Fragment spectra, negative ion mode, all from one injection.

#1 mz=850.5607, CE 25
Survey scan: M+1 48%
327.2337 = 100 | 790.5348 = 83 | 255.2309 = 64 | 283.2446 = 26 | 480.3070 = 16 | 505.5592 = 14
Lipid PC 38:6 (C46H80NO8P, [M+HCOO]-); chains and positions are not fixed. Retention time: 19.1 min.

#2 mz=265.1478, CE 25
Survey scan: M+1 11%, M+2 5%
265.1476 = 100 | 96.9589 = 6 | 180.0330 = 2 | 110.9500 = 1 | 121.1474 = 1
Best ion formula, uncertain: C12H25O4S-. Retention time: 19.1 min.

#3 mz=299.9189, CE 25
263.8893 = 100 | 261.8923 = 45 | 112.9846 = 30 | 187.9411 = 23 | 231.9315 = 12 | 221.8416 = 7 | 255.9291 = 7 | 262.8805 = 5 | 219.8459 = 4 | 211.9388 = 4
Reads as inorganic or metal-containing ion. The spectrum may be mixed. Retention time: 19.1 min.

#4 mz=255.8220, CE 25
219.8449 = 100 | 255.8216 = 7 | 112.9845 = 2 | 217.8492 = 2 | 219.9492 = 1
Reads as inorganic or metal-containing ion. A better scan would help confirm this. Retention time: 19.1 min.

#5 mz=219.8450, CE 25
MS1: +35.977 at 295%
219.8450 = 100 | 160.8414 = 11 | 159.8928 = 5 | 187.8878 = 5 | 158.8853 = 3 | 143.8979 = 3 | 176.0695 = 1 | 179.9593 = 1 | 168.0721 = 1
Reads as inorganic or metal-containing ion. Retention time: 19.2 min.

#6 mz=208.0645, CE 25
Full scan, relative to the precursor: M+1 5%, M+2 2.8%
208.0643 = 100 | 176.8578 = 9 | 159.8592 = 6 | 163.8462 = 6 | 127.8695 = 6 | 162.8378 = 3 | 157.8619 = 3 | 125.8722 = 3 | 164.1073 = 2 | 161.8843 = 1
Reads as inorganic or metal-containing ion. Retention time: 19.1 min.

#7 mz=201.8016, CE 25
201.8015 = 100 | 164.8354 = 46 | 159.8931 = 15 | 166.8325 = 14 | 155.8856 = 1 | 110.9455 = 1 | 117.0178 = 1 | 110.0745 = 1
Reads as inorganic or metal-containing ion. Retention time: 19.2 min.

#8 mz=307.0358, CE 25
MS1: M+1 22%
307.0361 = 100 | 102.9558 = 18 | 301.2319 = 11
Reads as inorganic or metal-containing ion. A better scan would help confirm this. Retention time: 19.1 min.

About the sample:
Species: Mus musculus
Mass spectrometer: Thermo Q Exactive Plus Orbitrap
Sample metadata: treatment: 24 h fasting, no NAC; genotype: wild type; method: negative mode, reversed phase C18; material: liver; chromatography: Reversed phase; ACQUITY UPLC CSH C18 (100 x 2.1mm,1.7um)
Project: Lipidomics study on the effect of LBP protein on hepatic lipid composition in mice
